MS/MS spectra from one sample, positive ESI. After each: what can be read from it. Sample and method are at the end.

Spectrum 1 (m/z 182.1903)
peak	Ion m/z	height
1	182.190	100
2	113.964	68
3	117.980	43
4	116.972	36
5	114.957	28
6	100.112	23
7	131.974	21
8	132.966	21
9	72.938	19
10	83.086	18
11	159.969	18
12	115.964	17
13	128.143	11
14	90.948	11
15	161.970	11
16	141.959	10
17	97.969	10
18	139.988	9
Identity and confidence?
Ion C12H24N+, likely [M+H]+ of C12H23N; structure open. Some main peaks are unassigned, so the spectrum may be mixed. Observed at 10.5 min.

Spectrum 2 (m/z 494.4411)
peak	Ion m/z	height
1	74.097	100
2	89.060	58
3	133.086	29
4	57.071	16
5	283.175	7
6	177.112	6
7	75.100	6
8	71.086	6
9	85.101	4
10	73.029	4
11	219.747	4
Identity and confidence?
Best ion formula, uncertain: C27H60NO6+. Observed at 10.6 min.
Peak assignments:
  57.071 C4H9+
  71.086 C5H11+
  73.029 C3H5O2+
  85.101 C6H13+

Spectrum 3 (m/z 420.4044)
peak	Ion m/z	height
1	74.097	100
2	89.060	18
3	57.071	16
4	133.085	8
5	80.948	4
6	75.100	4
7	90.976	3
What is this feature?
Low-mass fragments fit 89.060 C4H9O2+, 74.097 C4H12N+. Observed at 10.6 min.

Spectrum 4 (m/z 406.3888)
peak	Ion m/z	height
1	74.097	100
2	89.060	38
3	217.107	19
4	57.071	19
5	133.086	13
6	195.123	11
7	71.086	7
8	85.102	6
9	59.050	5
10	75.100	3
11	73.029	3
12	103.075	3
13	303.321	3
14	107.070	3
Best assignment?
Best ion formula, uncertain: C23H52NO4+. Observed at 10.6 min.
Peak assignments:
  57.071 C4H9+
  59.050 C3H7O+
  71.086 C5H11+
  85.102 C6H13+

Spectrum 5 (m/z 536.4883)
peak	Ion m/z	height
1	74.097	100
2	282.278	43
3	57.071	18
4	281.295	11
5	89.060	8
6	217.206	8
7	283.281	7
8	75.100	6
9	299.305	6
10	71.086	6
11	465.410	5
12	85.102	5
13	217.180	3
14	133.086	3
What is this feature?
Low-mass fragments fit 89.060 C4H9O2+, 74.097 C4H12N+, 71.086 C5H11+. Observed at 10.6 min.

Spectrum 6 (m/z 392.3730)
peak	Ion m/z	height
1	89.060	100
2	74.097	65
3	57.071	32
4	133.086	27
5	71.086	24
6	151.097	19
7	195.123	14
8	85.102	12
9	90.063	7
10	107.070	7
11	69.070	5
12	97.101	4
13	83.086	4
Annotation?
Best ion formula, uncertain: C22H50NO4+. Likely class: Organooxygen compounds. Observed at 10.6 min.
Peak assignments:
  57.071 C4H9+
  69.070 C5H9+
  71.086 C5H11+
  85.102 C6H13+
  107.070 C4H11O3+
  151.097 C6H15O4+

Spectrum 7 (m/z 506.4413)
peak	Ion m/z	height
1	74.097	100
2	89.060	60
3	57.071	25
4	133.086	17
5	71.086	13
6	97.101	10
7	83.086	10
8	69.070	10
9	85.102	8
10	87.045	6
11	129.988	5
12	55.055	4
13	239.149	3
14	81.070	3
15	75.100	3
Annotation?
Best ion formula, uncertain: C28H60NO6+. Observed at 10.7 min.
Peak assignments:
  57.071 C4H9+
  69.070 C5H9+
  71.086 C5H11+
  83.086 C6H11+
  85.102 C6H13+
  87.045 C4H7O2+
  97.101 C7H13+

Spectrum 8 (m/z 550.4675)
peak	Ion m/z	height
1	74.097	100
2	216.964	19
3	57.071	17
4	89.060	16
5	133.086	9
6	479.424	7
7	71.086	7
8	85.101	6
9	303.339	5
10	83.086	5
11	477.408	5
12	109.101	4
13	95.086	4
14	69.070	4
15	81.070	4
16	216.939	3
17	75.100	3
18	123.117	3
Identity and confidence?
Best ion formula, uncertain: C30H64NO7+. Observed at 10.7 min.
Peak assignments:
  57.071 C4H9+
  69.070 C5H9+
  71.086 C5H11+
  83.086 C6H11+
  85.101 C6H13+
  95.086 C7H11+
  109.101 C8H13+

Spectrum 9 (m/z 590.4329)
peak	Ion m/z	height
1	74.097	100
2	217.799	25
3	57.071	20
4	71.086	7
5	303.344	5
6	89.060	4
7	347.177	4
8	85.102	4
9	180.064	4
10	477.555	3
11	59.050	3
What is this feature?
Formula candidates: C35H61NO4P+ (64% of fragment height). Low-mass fragments fit 74.097 C4H12N+, 71.086 C5H11+, 57.071 C4H9+. Observed at 10.7 min.

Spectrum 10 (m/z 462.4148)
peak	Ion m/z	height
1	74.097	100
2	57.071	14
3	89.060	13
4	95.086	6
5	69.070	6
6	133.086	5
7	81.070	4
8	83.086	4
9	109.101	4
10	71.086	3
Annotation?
Best ion formula, uncertain: C26H56NO5+. Observed at 10.7 min.
Peak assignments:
  57.071 C4H9+
  69.070 C5H9+
  95.086 C7H11+

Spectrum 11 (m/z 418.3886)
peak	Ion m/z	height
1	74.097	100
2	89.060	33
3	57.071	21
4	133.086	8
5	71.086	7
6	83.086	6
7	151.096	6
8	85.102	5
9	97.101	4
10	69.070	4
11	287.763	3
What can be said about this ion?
Best ion formula, uncertain: C24H52NO4+. Observed at 10.7 min.
Peak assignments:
  57.071 C4H9+
  71.086 C5H11+
  83.086 C6H11+
  85.102 C6H13+
  97.101 C7H13+
  151.096 C6H15O4+

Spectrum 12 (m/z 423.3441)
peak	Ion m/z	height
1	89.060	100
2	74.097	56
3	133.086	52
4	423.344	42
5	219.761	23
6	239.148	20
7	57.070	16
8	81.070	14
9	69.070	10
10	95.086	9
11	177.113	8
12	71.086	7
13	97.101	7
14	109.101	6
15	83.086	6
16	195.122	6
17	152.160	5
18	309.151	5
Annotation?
Ion C24H48NaO4+, likely [M+Na]+ of C24H48O4; structure open. Observed at 10.7 min.
Peak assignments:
  57.070 C4H9+
  69.070 C5H9+
  71.086 C5H11+
  81.070 C6H9+
  83.086 C6H11+
  95.086 C7H11+
  97.101 C7H13+
  109.101 C8H13+
  423.344 C24H48NaO4+ precursor
Candidates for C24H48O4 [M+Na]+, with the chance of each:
  2-[2-[2-[(Z)-octadec-9-enoxy]ethoxy]ethoxy]ethanol, CCCCCCCCC=CCCCCCCCCOCCOCCOCCO 18%
  1-O-(2R-methoxy-4Z-eicosenyl)-glycerol, CCCCCCCCCCCCCCCC=CCC(COCC(O)CO)OC 3%
  not listed 79%

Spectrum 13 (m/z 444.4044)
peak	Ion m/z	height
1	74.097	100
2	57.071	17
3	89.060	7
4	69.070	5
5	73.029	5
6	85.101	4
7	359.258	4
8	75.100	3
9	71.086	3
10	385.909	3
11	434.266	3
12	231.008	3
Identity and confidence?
Best ion formula, uncertain: C26H54NO4+. Observed at 10.7 min.
Peak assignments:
  57.071 C4H9+
  69.070 C5H9+
  73.029 C3H5O2+
  74.097 C4H12N+
  85.101 C6H13+

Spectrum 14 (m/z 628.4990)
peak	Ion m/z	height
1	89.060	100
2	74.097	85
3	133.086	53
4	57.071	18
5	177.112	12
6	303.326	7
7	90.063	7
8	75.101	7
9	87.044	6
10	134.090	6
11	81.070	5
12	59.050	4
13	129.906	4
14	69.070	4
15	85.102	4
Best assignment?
Best ion formula, uncertain: C32H70NO10+. Likely class: Organooxygen compounds. Observed at 10.8 min.
Peak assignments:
  57.071 C4H9+
  59.050 C3H7O+
  81.070 C6H9+
  87.044 C4H7O2+
  89.060 C4H9O2+
  133.086 C6H13O3+
  177.112 C8H17O4+

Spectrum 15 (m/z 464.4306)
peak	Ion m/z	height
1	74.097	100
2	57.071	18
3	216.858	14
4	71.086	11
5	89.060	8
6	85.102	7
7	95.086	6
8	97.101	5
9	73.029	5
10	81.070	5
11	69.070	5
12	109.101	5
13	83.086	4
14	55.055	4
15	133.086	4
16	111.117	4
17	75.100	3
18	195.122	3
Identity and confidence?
Low-mass fragments fit 97.101 C7H13+, 95.086 C7H11+, 89.060 C4H9O2+, 85.102 C6H13+, 81.070 C6H9+, 74.097 C4H12N+, 73.029 C3H5O2+, 71.086 C5H11+. Observed at 10.8 min.

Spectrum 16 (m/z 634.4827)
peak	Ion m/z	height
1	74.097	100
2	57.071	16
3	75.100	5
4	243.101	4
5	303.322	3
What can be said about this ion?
Formula candidates: C41H64NO4+ (41% of fragment height). Low-mass fragments fit 74.097 C4H12N+. Observed at 10.8 min.

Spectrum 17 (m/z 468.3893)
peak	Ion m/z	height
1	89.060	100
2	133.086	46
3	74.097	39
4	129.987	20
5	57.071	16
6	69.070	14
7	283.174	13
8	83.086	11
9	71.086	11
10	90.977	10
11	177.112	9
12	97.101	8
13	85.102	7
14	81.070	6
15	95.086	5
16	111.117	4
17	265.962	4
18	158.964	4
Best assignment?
Best ion formula, uncertain: C24H54NO7+. Observed at 10.8 min.
Peak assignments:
  57.071 C4H9+
  69.070 C5H9+
  71.086 C5H11+
  81.070 C6H9+
  83.086 C6H11+
  85.102 C6H13+
  95.086 C7H11+
  97.101 C7H13+
  111.117 C8H15+

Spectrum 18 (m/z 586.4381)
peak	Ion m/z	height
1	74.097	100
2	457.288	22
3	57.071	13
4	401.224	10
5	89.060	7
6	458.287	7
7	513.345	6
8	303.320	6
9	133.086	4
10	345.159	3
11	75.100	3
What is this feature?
Formula candidates: C36H61NO3P+ (48% of fragment height). Low-mass fragments fit 89.060 C4H9O2+, 74.097 C4H12N+. Observed at 10.8 min.

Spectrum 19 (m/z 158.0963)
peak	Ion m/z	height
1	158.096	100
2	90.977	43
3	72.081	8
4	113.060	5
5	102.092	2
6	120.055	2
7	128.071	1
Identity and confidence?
Best ion formula, uncertain: C11H12N+. Possibly formed in the source. Observed at 10.9 min.

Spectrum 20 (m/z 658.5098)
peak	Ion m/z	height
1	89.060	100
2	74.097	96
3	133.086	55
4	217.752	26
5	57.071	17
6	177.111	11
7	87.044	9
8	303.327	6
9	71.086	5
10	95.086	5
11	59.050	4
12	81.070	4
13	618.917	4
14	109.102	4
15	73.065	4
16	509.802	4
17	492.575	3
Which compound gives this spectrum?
Best ion formula, uncertain: C33H72NO11+. The call may need more than this one scan. Observed at 10.9 min.
Peak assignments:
  57.071 C4H9+
  59.050 C3H7O+
  71.086 C5H11+
  81.070 C6H9+
  87.044 C4H7O2+
  89.060 C4H9O2+
  95.086 C7H11+
  133.086 C6H13O3+

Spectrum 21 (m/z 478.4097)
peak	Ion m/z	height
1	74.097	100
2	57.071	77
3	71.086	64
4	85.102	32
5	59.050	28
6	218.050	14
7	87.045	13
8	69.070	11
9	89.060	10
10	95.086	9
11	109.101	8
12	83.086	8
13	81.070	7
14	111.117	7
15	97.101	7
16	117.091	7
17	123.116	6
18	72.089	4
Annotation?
Best ion formula, uncertain: C26H56NO6+. Observed at 10.9 min.
Peak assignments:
  57.071 C4H9+
  59.050 C3H7O+
  69.070 C5H9+
  71.086 C5H11+
  81.070 C6H9+
  83.086 C6H11+
  85.102 C6H13+
  87.045 C4H7O2+
  95.086 C7H11+
  97.101 C7H13+
  109.101 C8H13+
  111.117 C8H15+
  117.091 C6H13O2+
  123.116 C9H15+

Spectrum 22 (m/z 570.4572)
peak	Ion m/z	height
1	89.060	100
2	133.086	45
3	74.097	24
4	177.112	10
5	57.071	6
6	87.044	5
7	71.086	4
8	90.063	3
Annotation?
Best ion formula, uncertain: C29H64NO9+. Likely class: Organooxygen compounds. Observed at 10.9 min.
Peak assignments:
  57.071 C4H9+
  71.086 C5H11+
  87.044 C4H7O2+
  89.060 C4H9O2+
  133.086 C6H13O3+
  177.112 C8H17O4+

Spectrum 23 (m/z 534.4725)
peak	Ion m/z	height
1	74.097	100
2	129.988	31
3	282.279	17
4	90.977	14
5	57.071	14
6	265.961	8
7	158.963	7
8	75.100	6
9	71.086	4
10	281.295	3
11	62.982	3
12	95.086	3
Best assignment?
Best ion formula, uncertain: C30H64NO6+. Observed at 10.9 min.
Peak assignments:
  57.071 C4H9+
  282.279 C18H36NO+

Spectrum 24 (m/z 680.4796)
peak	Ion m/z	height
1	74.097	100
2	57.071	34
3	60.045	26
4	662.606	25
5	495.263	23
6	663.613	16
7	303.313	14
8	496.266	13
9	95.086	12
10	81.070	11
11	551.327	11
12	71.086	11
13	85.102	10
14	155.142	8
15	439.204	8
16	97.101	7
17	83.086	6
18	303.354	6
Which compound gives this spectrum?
Best ion formula, uncertain: C42H67NO4P+. The call may need more than this one scan. Observed at 11.0 min.
Peak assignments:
  57.071 C4H9+
  71.086 C5H11+
  81.070 C6H9+
  83.086 C6H11+
  85.102 C6H13+
  95.086 C7H11+
  97.101 C7H13+
  439.204 C26H32O4P+

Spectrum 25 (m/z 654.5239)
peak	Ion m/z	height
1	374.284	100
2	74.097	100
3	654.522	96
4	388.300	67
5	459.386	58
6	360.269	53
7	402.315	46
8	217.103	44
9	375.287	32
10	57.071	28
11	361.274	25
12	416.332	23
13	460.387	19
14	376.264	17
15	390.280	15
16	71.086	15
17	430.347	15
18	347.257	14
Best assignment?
Low-mass fragments fit 74.097 C4H12N+, 71.086 C5H11+. Observed at 11.0 min.

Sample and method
Source given for the study: environmental samples
Mass spectrometer: Q Exactive HF
Preparation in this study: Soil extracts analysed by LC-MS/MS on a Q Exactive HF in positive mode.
Method: positive mode LC-MS/MS, Q Exactive HF
Material: forest soil
Setting: forest
Title: Tuebingen Forest Soil Meta-Metabolome
MassIVE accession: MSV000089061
